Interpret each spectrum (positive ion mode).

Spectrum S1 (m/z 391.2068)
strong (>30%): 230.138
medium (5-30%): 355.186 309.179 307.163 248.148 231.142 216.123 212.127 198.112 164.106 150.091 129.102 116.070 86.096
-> Ion C17H31N2O8+, likely [M+H]+ of C17H30N2O8; structure open. Likely class: Carboxylic acids and derivatives. (p = 0.96). RT = 2.8 min.
Peaks:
m/z 86.096 C5H12N+
m/z 116.070 C5H10NO2+
m/z 129.102 C6H13N2O+
m/z 198.112 C10H16NO3+
m/z 216.123 C10H18NO4+
m/z 355.186 C17H27N2O6+ (2 H2O lost)
Ranked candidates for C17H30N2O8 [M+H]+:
CC(C)CC(NCC(=O)C(O)C(O)C(O)CO)C(=O)N1CCCC1C(=O)O (in silico), p=0.12
CCC(C)C(NCC(=O)C(O)C(O)C(O)CO)C(=O)N1CCCC1C(=O)O (in silico), p=0.04
other, p=0.84

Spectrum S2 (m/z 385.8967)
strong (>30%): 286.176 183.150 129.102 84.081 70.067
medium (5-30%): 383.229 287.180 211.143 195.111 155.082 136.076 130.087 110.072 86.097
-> Fragments with one fitting formula: 86.097 C5H12N+, 84.081 C5H10N+, 70.067 C4H8N+. No formula scored well. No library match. RT = 2.8 min

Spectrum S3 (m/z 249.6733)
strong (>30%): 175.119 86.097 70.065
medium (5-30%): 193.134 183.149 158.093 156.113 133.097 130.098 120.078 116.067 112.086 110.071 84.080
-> No formula scored well. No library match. RT = 2.8 min

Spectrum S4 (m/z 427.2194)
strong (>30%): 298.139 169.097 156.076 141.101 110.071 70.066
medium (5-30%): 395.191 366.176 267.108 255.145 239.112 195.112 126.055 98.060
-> Neutral losses: CH4O to 395.191. Fragments with one fitting formula: 70.066 C4H8N+. No formula scored well. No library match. RT = 2.9 min

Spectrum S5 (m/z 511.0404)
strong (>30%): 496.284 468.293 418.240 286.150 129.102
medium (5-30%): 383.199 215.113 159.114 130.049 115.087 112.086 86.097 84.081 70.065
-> Fragments with one fitting formula: 115.087 C5H11N2O+, 86.097 C5H12N+, 84.081 C5H10N+, 70.065 C4H8N+. No formula scored well. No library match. RT = 2.9 min

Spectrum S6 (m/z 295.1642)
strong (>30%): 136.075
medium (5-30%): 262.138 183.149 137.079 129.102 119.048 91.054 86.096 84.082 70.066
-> Fragments with one fitting formula: 86.096 C5H12N+, 84.082 C5H10N+, 70.066 C4H8N+. No formula scored well. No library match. RT = 2.9 min

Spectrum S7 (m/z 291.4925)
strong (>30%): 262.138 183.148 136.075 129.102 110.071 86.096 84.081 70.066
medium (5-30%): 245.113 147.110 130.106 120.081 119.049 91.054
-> Fragments with one fitting formula: 86.096 C5H12N+, 84.081 C5H10N+, 70.066 C4H8N+. No formula scored well. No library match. RT = 2.9 min

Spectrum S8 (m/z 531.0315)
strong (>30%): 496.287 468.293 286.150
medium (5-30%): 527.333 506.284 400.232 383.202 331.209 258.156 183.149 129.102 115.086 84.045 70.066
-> Fragments with one fitting formula: 84.045 C4H6NO+, 70.066 C4H8N+. No formula scored well. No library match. RT = 3.0 min

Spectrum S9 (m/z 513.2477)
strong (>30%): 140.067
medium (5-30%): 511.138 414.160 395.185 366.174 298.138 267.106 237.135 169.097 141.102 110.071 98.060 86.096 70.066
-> Fragments with one fitting formula: 86.096 C5H12N+, 70.066 C4H8N+. No formula scored well. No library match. RT = 3.0 min

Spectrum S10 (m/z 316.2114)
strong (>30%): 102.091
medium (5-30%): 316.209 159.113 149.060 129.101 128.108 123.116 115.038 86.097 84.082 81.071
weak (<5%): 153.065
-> Ion C16H30NO5+, likely [M+H]+ of C16H29NO5; structure open. (p = 0.87). RT = 3.1 min.
Peaks:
m/z 81.071 C6H9+
m/z 84.082 C5H10N+
m/z 86.097 C5H12N+
m/z 102.091 C5H12NO+
m/z 123.116 C9H15+
m/z 128.108 C7H14NO+
m/z 149.060 C9H9O2+
Ranked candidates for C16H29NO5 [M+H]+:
COC(=O)CCC(=O)OCCN1C(C)(C)CC(O)CC1(C)C, p=0.11
CC1(C)CC(OC(=O)CCCC(=O)O)CC(C)(C)N1CCO (in silico), p=0.03
COC(=O)CCC(=O)OC1CC(C)(C)N(CCO)C(C)(C)C1 (in silico), p=0.03
other, p=0.83

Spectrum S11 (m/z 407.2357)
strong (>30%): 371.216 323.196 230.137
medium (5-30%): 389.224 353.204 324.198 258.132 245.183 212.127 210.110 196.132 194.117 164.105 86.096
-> Neutral losses: 2 H2O to 371.216, 3 H2O to 353.204. Fragments with one fitting formula: 86.096 C5H12N+. Candidate ion formulas, none certain: C17H35N4O5S+, score 0.20. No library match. RT = 3.2 min

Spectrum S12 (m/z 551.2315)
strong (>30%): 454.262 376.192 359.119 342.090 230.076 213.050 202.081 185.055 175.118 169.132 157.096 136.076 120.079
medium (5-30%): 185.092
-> No formula scored well. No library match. RT = 3.2 min

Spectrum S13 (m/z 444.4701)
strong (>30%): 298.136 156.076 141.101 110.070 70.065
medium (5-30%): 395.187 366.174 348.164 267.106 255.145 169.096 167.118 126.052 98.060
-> Fragments with one fitting formula: 70.065 C4H8N+. No formula scored well. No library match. RT = 3.2 min

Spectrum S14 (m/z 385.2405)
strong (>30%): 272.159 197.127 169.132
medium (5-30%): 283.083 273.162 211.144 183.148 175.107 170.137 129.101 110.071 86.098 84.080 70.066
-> Fragments with one fitting formula: 86.098 C5H12N+, 84.080 C5H10N+, 70.066 C4H8N+. No formula scored well. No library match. RT = 3.2 min

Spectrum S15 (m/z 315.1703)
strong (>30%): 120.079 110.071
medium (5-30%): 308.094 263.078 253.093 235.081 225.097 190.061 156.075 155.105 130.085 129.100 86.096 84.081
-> Fragments with one fitting formula: 86.096 C5H12N+, 84.081 C5H10N+. No formula scored well. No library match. RT = 3.2 min

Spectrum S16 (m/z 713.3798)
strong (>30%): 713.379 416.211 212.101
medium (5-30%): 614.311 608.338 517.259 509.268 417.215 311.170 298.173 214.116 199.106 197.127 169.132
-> No formula scored well. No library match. RT = 3.2 min

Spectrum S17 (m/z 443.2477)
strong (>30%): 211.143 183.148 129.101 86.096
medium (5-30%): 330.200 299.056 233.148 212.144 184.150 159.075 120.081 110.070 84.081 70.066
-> Fragments with one fitting formula: 86.096 C5H12N+, 84.081 C5H10N+, 70.066 C4H8N+. No formula scored well. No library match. RT = 3.3 min

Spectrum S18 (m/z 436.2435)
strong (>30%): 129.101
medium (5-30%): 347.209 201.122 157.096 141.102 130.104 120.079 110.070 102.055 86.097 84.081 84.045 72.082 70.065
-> Fragments with one fitting formula: 102.055 C4H8NO2+, 86.097 C5H12N+, 84.081 C5H10N+, 84.045 C4H6NO+, 72.082 C4H10N+, 70.065 C4H8N+. No formula scored well. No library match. RT = 3.3 min

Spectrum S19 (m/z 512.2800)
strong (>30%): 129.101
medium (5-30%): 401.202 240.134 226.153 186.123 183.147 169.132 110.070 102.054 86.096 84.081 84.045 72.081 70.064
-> Fragments with one fitting formula: 86.096 C5H12N+, 84.081 C5H10N+, 84.045 C4H6NO+, 72.081 C4H10N+. No formula scored well. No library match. RT = 3.3 min

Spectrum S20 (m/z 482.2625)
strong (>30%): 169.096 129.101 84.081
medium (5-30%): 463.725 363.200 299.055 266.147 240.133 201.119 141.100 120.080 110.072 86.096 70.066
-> Fragments with one fitting formula: 86.096 C5H12N+, 84.081 C5H10N+, 70.066 C4H8N+. No formula scored well. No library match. RT = 3.3 min

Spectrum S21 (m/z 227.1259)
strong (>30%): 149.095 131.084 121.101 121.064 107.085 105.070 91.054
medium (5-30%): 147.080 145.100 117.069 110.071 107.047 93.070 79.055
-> No formula scored well. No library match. RT = 3.3 min

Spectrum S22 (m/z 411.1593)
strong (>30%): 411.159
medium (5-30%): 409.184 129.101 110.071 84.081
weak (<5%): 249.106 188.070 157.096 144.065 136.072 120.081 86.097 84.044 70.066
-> Neutral losses: C6H10O5 to 249.106. Fragments with one fitting formula: 86.097 C5H12N+, 84.081 C5H10N+, 70.066 C4H8N+. No formula scored well. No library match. RT = 3.3 min

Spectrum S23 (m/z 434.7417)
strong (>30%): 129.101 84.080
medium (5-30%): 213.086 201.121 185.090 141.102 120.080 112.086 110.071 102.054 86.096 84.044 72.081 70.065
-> Fragments with one fitting formula: 102.054 C4H8NO2+, 86.096 C5H12N+, 72.081 C4H10N+, 70.065 C4H8N+. No formula scored well. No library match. RT = 3.3 min

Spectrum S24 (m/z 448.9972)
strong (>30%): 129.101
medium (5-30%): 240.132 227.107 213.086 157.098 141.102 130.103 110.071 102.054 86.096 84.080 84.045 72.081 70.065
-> Fragments with one fitting formula: 102.054 C4H8NO2+, 86.096 C5H12N+, 84.080 C5H10N+, 84.045 C4H6NO+, 72.081 C4H10N+, 70.065 C4H8N+. No formula scored well. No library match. RT = 3.3 min

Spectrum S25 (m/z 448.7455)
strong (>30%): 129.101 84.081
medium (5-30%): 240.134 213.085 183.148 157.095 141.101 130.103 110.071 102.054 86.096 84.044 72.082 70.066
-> Fragments with one fitting formula: 102.054 C4H8NO2+, 86.096 C5H12N+, 84.081 C5H10N+, 72.082 C4H10N+, 70.066 C4H8N+. No formula scored well. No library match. RT = 3.3 min

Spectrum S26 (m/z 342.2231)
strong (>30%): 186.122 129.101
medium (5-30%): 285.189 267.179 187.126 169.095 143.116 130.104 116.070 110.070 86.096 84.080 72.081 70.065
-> Fragments with one fitting formula: 86.096 C5H12N+, 84.080 C5H10N+, 72.081 C4H10N+, 70.065 C4H8N+. No formula scored well. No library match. RT = 3.3 min

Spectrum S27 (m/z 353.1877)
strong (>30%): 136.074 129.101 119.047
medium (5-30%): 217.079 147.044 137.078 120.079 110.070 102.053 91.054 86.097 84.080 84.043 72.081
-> Fragments with one fitting formula: 91.054 C7H7+, 86.097 C5H12N+, 84.080 C5H10N+, 72.081 C4H10N+. No formula scored well. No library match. RT = 3.3 min

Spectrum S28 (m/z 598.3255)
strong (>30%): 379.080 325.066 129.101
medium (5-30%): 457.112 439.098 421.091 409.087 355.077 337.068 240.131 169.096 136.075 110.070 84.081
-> Fragments with one fitting formula: 84.081 C5H10N+. No formula scored well. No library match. RT = 3.4 min

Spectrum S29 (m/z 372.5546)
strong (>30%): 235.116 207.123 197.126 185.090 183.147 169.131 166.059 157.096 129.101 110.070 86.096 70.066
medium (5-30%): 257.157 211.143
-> Fragments with one fitting formula: 86.096 C5H12N+, 70.066 C4H8N+. No formula scored well. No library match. RT = 3.4 min

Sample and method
Source given for the study: food metagenome
MS platform: maXis
Preparation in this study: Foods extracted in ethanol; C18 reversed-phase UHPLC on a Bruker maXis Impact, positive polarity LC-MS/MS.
Study design: Untargeted LC-MS/MS metabolomics of simple and complex foods extracted in ethanol, part of a global food survey (plate 1). Samples were run at different dilutions alongside solvent blanks and standard mixes.
Material: food
Dose: 10x dilution
Method: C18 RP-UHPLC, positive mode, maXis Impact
Extract: ethanol
Data set: FOOD Project - Plate 1
Tags: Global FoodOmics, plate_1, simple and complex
